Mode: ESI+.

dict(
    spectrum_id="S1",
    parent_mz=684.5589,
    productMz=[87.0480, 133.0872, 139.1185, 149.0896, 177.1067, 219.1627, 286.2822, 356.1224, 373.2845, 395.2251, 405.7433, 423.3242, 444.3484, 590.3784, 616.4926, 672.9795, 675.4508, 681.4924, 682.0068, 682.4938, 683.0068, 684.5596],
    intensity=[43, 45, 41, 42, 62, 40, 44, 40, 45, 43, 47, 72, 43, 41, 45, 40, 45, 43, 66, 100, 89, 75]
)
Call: Best ion formula, uncertain: C36H78NO10+. The call may need more than this one scan. Some main peaks are unassigned, so the spectrum may be mixed. tR 507 s.

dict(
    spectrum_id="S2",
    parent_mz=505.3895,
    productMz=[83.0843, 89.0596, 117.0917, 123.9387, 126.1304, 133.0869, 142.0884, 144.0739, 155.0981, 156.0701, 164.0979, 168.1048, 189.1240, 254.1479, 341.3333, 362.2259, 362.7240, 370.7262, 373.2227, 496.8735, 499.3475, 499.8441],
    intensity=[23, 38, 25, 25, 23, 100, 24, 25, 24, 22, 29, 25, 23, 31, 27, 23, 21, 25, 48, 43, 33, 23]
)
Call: Best ion formula, uncertain: C31H53O5+. Some main peaks are unassigned, so the spectrum may be mixed. tR 516 s.

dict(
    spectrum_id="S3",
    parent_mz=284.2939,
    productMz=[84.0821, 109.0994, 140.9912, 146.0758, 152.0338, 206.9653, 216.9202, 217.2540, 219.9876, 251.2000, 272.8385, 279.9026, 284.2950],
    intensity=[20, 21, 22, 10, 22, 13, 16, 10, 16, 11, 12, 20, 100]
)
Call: Best ion formula, uncertain: C18H38NO+. A better scan would help confirm this. tR 524 s.

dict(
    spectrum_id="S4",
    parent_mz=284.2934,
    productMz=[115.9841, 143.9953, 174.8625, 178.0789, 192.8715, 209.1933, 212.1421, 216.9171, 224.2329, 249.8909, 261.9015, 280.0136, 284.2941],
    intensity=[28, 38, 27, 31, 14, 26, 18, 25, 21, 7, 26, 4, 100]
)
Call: Best ion formula, uncertain: C18H38NO+. A better scan would help confirm this. Some main peaks are unassigned, so the spectrum may be mixed. tR 525 s.

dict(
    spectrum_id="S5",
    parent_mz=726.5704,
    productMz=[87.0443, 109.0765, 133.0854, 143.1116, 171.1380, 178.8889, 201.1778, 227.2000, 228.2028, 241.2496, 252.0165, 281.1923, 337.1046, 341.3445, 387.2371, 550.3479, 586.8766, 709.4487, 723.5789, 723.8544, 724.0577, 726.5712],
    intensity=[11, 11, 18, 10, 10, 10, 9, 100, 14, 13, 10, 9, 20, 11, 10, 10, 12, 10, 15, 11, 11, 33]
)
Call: Fragments with one fitting formula: 109.0765 C6H9N2+, 87.0443 C4H7O2+. No confident formula. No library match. tR 528 s.

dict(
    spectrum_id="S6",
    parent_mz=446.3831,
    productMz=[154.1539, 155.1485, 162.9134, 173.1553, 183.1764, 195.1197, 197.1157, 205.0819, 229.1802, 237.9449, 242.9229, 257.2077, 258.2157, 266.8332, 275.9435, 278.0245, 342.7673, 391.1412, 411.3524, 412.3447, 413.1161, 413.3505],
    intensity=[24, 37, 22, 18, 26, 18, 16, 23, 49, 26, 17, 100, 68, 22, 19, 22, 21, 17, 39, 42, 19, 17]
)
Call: Best ion formula, uncertain: C25H52NO5+. Some main peaks are unassigned, so the spectrum may be mixed. tR 534 s.

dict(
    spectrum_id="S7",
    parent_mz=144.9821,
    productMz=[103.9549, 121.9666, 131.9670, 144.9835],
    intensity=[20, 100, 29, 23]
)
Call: Likely inorganic or metal-containing ion. Estimated probability 0.80. tR 534 s.

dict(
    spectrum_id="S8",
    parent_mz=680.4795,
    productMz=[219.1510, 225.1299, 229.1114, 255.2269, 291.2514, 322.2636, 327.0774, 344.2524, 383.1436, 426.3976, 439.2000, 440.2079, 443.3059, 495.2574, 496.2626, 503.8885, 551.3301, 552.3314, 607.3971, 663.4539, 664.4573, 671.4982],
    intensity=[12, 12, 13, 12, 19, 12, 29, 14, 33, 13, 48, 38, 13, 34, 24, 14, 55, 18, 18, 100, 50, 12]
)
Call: Best ion formula, uncertain: C42H67NO4P+. Estimated probability 0.57. tR 540 s.
Peaks:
  663.4539 = C42H64O4P+ loss of NH3
  551.3301 = C34H48O4P+
  496.2626 = C29H39NO4P+
  439.2000 = C26H32O4P+
  383.1436 = C22H24O4P+

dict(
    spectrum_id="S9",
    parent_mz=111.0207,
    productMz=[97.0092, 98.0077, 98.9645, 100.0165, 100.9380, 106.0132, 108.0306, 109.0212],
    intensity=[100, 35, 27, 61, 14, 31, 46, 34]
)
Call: Best ion formula, uncertain: C2H8O3P+. A better scan would help confirm this. Some main peaks are unassigned, so the spectrum may be mixed. tR 543 s.

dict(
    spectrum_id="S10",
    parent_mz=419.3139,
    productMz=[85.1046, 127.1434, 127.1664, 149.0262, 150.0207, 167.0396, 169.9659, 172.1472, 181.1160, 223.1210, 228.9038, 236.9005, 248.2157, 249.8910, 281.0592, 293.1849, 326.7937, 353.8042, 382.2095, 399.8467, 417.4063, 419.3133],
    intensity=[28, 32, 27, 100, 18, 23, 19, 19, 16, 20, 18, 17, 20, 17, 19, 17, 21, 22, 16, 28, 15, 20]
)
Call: Ion formula C26H43O4+; adduct and structure open. A better scan would help confirm this. Some main peaks are unassigned, so the spectrum may be mixed. tR 544 s.

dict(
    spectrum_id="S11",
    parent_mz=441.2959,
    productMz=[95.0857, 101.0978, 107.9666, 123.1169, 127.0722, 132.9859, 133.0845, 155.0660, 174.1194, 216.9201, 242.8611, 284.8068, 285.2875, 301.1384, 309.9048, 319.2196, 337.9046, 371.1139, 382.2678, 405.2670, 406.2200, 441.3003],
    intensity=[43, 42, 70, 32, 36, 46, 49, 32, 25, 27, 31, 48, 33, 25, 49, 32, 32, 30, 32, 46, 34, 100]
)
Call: Best ion formula, uncertain: C26H42NaO4+. Another ion of the same compound would help confirm this. Some main peaks are unassigned, so the spectrum may be mixed. tR 548 s.

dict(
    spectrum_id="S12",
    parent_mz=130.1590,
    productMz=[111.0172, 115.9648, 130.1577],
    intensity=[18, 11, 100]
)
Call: Best ion formula, uncertain: C8H20N+. A better scan would help confirm this. tR 549 s.

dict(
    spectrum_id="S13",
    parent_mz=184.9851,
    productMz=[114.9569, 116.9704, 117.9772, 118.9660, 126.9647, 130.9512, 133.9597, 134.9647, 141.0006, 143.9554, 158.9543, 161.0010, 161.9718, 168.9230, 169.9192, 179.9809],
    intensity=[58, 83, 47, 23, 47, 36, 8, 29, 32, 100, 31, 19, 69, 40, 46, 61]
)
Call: Likely inorganic or metal-containing ion. A better scan would help confirm this. Estimated probability 0.78. tR 551 s.

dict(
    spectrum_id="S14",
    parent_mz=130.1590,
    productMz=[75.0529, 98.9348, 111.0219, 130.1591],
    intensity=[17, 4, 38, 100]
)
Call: Best ion formula, uncertain: C8H20N+. tR 552 s.

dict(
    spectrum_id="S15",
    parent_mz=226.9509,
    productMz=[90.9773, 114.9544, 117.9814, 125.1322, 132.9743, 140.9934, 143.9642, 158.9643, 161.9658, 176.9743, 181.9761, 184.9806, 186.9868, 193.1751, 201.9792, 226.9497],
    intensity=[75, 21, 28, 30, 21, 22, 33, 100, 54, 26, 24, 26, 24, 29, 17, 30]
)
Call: Likely inorganic or metal-containing ion. A better scan would help confirm this. Estimated probability 0.76. tR 553 s.

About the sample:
Source: Homo sapiens
Mass spectrometer: maXis
Clinical group: healthy
Time: week 9
Treatment: personal products resumed
Material: skin swab, Arm
Method: C18 positive ESI, maXis Q-TOF
Project: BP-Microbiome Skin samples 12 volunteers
